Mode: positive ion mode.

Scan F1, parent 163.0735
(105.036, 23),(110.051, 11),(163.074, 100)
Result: Ion formula C10H11O2+; adduct and structure open. A better scan would help confirm this. It comes off at 101 s.

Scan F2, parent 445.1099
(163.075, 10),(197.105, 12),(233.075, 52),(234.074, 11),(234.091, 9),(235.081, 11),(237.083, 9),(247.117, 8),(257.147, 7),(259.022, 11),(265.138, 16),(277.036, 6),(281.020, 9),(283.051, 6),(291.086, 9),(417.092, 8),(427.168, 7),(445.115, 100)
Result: Best ion formula, uncertain: C20H22NaO10+. This ion alone may not settle the call. It comes off at 119 s.

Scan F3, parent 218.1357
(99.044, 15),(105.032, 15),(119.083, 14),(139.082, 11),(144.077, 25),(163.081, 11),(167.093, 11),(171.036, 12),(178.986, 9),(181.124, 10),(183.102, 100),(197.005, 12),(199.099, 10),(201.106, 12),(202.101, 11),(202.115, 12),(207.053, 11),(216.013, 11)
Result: Ion formula C10H20NO4+; adduct and structure open. A better scan would help confirm this. Estimated probability 0.94. It comes off at 113 s.
Assigned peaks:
  183.102 C10H15O3+ loss of H2O + NH3
  105.032 C7H5O+ loss of C3H15NO3
  99.044 C5H7O2+ loss of C5H13NO2

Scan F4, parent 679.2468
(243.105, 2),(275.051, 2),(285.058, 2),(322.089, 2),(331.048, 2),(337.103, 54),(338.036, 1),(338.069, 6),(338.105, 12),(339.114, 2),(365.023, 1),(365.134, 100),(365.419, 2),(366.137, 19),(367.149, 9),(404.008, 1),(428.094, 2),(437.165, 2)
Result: Candidate ion formulas, none certain: C29H43O18+, score 0.10. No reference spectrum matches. It comes off at 108 s.

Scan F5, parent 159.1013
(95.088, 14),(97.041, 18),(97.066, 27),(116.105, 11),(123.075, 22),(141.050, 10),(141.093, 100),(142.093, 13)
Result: Ion formula C8H15O3+; adduct and structure open. A better scan would help confirm this. It comes off at 94 s.

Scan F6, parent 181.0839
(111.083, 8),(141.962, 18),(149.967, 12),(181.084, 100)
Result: Best ion formula, uncertain: C10H13O3+. A better scan would help confirm this. It comes off at 63 s.

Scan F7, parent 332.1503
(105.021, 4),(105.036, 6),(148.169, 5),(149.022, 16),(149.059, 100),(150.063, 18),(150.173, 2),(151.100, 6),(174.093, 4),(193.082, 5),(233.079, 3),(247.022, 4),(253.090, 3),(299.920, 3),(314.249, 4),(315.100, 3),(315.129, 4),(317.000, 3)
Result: C18H22NO5+; most likely C18H18O5 as [M+NH4]+. No structure assigned. A better scan would help confirm this. Estimated probability 0.71. It comes off at 58 s.
Assigned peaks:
  174.093 C11H12NO+ loss of C7H10O4
  149.059 C9H9O2+ loss of C9H13NO3
  149.022 C8H5O3+ loss of C10H17NO2
Chance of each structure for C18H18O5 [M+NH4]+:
  Diethylene glycol dibenzoate, O=C(OCCOCCOC(=O)c1ccccc1)c1ccccc1: 0.32
  none of these: 0.68

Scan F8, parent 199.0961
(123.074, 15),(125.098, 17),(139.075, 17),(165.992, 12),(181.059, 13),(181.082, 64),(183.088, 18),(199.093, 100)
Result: Neutral losses: C2H4O2 to 139.075, C2H2O3 to 125.098. Small ions: 125.098 C8H13O+. Formula: undetermined. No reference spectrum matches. It comes off at 120 s.

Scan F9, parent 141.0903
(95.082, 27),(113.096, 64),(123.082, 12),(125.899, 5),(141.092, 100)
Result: C8H13O2+; most likely C8H12O2 as [M+H]+. No structure assigned. Estimated probability 0.89. It comes off at 99 s.
Assigned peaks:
  141.092 C8H13O2+ (precursor)
  113.096 C7H13O+ loss of CO
Chance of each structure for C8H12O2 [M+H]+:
  3-ethyl-2-hydroxy-4-methylcyclopent-2-en-1-one, CCC1=C(O)C(=O)CC1C: 0.18
  3-hydroxy-5-methylcyclohex-2-ene-1-carbaldehyde, CC1CC(O)=CC(C=O)C1: 0.07
  1-methylcyclopentane-1,2-dicarbaldehyde, CC1(C=O)CCCC1C=O: 0.05
  3,3-dimethyl-2-oxocyclopentane-1-carbaldehyde, CC1(C)CCC(C=O)C1=O: 0.05
  none of these: 0.65

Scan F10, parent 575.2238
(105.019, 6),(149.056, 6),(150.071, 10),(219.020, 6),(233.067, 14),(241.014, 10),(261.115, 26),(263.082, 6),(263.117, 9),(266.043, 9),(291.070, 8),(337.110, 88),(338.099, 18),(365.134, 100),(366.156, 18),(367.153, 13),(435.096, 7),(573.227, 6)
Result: Best ion formula, uncertain: C31H36NaO9+. A better scan would help confirm this. Estimated probability 0.73. It comes off at 121 s.
Assigned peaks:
  337.110 C20H17O5+
  261.115 C15H17O4+
  233.067 C9H13O7+
  149.056 C7H10NaO2+
  105.019 C3H5O4+

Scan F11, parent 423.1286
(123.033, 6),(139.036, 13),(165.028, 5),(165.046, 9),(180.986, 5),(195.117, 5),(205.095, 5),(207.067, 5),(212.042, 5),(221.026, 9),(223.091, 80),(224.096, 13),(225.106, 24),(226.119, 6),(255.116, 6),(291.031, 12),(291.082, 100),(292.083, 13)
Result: Best ion formula, uncertain: C20H23O10+. A better scan would help confirm this. Some main peaks are unassigned, so the spectrum may be mixed. It comes off at 117 s.

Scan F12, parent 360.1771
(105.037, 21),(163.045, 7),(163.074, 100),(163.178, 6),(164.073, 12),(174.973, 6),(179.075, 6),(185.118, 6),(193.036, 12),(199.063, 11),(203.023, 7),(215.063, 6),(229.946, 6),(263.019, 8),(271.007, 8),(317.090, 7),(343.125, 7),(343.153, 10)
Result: [M+NH4]+ of C20H22O5; probably Di(propylene glycol) dibenzoate, CC(COCC(C)OC(=O)c1ccccc1)OC(=O)c1ccccc1 or a near isomer. Likely class: Benzene and substituted derivatives. A better scan would help confirm this. Estimated probability 0.79. It comes off at 68 s.
Assigned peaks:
  343.153 C20H23O5+ loss of NH3
  185.118 C10H17O3+ loss of C10H9NO2
  163.074 C10H11O2+ loss of C10H15NO3
Chance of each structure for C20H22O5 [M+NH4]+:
  Di(propylene glycol) dibenzoate, CC(COCC(C)OC(=O)c1ccccc1)OC(=O)c1ccccc1: 0.46
  2-(2-benzoyloxypropoxy)propyl benzoate, CC(COC(=O)c1ccccc1)OCC(C)OC(=O)c1ccccc1: 0.19
  2-(1-benzoyloxypropan-2-yloxy)propyl benzoate, CC(COC(=O)c1ccccc1)OC(C)COC(=O)c1ccccc1: 0.09
  3-(3-benzoyloxypropoxy)propyl benzoate, O=C(OCCCOCCCOC(=O)c1ccccc1)c1ccccc1: 0.08
  none of these: 0.18

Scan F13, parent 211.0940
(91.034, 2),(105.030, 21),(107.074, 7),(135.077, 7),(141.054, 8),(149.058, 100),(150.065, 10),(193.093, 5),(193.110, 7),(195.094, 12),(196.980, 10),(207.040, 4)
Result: Ion formula C11H15O4+; adduct and structure open. A better scan would help confirm this. Some main peaks are unassigned, so the spectrum may be mixed. It comes off at 112 s.

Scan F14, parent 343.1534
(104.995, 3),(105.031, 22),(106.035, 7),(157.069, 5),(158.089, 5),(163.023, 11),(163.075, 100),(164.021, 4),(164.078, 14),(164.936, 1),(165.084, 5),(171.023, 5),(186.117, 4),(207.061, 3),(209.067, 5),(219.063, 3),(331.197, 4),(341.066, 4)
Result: [M+H]+ of C20H22O5, probably Di(propylene glycol) dibenzoate, CC(COCC(C)OC(=O)c1ccccc1)OC(=O)c1ccccc1. A better scan would help confirm this. Estimated probability 0.73. It comes off at 57 s.
Assigned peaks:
  163.075 C10H11O2+ (piece *CC(C)OC(=O)c1ccccc1)
Chance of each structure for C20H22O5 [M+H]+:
  Di(propylene glycol) dibenzoate, CC(COCC(C)OC(=O)c1ccccc1)OC(=O)c1ccccc1: 0.73
  3-(3-benzoyloxypropoxy)propyl benzoate, O=C(OCCCOCCCOC(=O)c1ccccc1)c1ccccc1: 0.06
  2-(2-benzoyloxypropoxy)propyl benzoate, CC(COC(=O)c1ccccc1)OCC(C)OC(=O)c1ccccc1: 0.05
  none of these: 0.16

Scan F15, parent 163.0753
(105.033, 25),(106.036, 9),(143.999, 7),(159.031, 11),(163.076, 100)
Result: C10H11O2+; most likely C10H10O2 as [M+H]+. No structure assigned. It comes off at 103 s.

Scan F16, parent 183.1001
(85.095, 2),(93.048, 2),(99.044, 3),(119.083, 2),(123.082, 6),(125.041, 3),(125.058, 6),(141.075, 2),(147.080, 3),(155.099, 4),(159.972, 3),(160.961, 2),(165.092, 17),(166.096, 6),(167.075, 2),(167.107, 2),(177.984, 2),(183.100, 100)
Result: Best ion formula, uncertain: C10H15O3+. It comes off at 116 s.

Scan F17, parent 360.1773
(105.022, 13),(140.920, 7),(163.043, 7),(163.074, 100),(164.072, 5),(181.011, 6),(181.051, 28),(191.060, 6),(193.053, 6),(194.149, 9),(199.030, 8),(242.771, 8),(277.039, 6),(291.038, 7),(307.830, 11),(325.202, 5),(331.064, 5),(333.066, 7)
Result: [M+NH4]+ of C20H22O5; probably Di(propylene glycol) dibenzoate, CC(COCC(C)OC(=O)c1ccccc1)OC(=O)c1ccccc1 or a near isomer. Likely class: Benzene and substituted derivatives. A better scan would help confirm this. Estimated probability 0.78. It comes off at 122 s.
Assigned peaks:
  181.051 C9H9O4+ loss of C11H17NO
  181.011 C8H5O5+ loss of C12H21N
  164.072 C9H10NO2+ loss of C11H16O3
  163.074 C10H11O2+ loss of C10H15NO3
Chance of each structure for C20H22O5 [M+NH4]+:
  Di(propylene glycol) dibenzoate, CC(COCC(C)OC(=O)c1ccccc1)OC(=O)c1ccccc1: 0.46
  2-(2-benzoyloxypropoxy)propyl benzoate, CC(COC(=O)c1ccccc1)OCC(C)OC(=O)c1ccccc1: 0.19
  2-(1-benzoyloxypropan-2-yloxy)propyl benzoate, CC(COC(=O)c1ccccc1)OC(C)COC(=O)c1ccccc1: 0.09
  3-(3-benzoyloxypropoxy)propyl benzoate, O=C(OCCCOCCCOC(=O)c1ccccc1)c1ccccc1: 0.08
  none of these: 0.18

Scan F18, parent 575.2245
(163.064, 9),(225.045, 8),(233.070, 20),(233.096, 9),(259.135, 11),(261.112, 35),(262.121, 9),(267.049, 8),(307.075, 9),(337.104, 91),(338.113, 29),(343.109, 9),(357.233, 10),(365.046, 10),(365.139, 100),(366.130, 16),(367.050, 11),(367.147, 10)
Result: C31H36NaO9+; most likely C31H36O9 as [M+Na]+. No structure assigned. A better scan would help confirm this. Estimated probability 0.73. It comes off at 66 s.
Assigned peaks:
  259.135 C16H19O3+

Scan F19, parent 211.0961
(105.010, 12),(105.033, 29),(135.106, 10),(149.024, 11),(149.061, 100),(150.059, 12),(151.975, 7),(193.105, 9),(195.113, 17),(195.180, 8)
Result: [M+H]+ of C11H14O4, probably 2-(2-Hydroxyethoxy)ethyl benzoate, O=C(OCCOCCO)c1ccccc1. Likely class: Benzene and substituted derivatives. A better scan would help confirm this. Estimated probability 0.71. It comes off at 107 s.
Assigned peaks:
  149.061 C9H9O2+ (piece *CCOC(=O)c1ccccc1)
  149.024 C8H5O3+ loss of C3H10O
  105.033 C7H5O+ benzoyl
Chance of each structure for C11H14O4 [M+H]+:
  2-(2-Hydroxyethoxy)ethyl benzoate, O=C(OCCOCCO)c1ccccc1: 0.71
  none of these: 0.29

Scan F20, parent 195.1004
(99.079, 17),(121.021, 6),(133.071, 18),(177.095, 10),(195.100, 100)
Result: Best ion formula, uncertain: C9H16NaO3+. This ion alone may not settle the call. It comes off at 114 s.

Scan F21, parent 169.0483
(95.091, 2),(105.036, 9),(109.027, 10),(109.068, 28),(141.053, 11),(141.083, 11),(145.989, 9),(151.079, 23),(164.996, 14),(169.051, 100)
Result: Best ion formula, uncertain: C8H9O4+. A better scan would help confirm this. It comes off at 113 s.

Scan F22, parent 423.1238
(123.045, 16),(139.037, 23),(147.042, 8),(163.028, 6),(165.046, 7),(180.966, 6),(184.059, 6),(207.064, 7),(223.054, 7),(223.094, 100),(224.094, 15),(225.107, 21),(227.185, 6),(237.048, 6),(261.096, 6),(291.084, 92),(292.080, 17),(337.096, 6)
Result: Tentatively Oc1ccc(C2Oc3cc(OC4OCC(O)C(O)C4O)cc(O)c3CC2O)cc1O or a related isomer (C20H22O10, [M+H]+). Estimated probability 0.50. It comes off at 116 s.
Assigned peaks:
  291.084 C15H15O6+ loss of C5H8O4
  261.096 C11H17O7+ loss of C9H6O3
  223.094 C12H15O4+
  207.064 C11H11O4+
  147.042 C9H7O2+
  139.037 C7H7O3+
  123.045 C7H7O2+
Chance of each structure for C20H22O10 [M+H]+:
  Oc1ccc(C2Oc3cc(OC4OCC(O)C(O)C4O)cc(O)c3CC2O)cc1O: 0.50
  OCC1OC(Oc2cc(O)c3c(c2)OC(c2ccc(O)c(O)c2)C(O)C3)C(O)C1O: 0.09
  none of these: 0.41

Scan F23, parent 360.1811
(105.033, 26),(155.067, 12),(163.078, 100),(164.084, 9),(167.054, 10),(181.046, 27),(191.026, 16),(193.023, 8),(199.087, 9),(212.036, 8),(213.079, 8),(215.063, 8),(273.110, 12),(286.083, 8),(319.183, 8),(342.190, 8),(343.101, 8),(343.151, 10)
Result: Ion formula C20H26NO5+; adduct and structure open. A better scan would help confirm this. Some main peaks are unassigned, so the spectrum may be mixed. It comes off at 124 s.

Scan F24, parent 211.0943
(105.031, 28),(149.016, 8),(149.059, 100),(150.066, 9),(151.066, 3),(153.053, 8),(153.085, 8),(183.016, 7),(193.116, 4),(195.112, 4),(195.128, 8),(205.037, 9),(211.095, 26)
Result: [M+H]+ of C11H14O4, probably 2-(2-Hydroxyethoxy)ethyl benzoate, O=C(OCCOCCO)c1ccccc1. Likely class: Benzene and substituted derivatives. A better scan would help confirm this. Estimated probability 0.75. It comes off at 55 s.
Assigned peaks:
  211.095 C11H15O4+ (precursor)
  153.053 C8H9O3+ loss of C3H6O
  149.059 C9H9O2+ (piece *CCOC(=O)c1ccccc1)
Chance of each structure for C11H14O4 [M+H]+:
  2-(2-Hydroxyethoxy)ethyl benzoate, O=C(OCCOCCO)c1ccccc1: 0.75
  none of these: 0.25

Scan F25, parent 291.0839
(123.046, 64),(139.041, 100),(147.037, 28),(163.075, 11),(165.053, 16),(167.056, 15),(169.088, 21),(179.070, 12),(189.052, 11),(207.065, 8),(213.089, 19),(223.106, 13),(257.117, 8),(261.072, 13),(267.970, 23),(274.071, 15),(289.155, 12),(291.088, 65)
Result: C15H15O6+; most likely C15H14O6 as [M+H]+. No structure assigned. It comes off at 119 s.

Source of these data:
Source given for the study: environmental samples
Instrument: maXis
Sample metadata: method: reverse phase C18, positive ESI, maXis II; treatment: cadaver decomposition; setting: temperate forest facility; material: soil swab near human cadaver
Project: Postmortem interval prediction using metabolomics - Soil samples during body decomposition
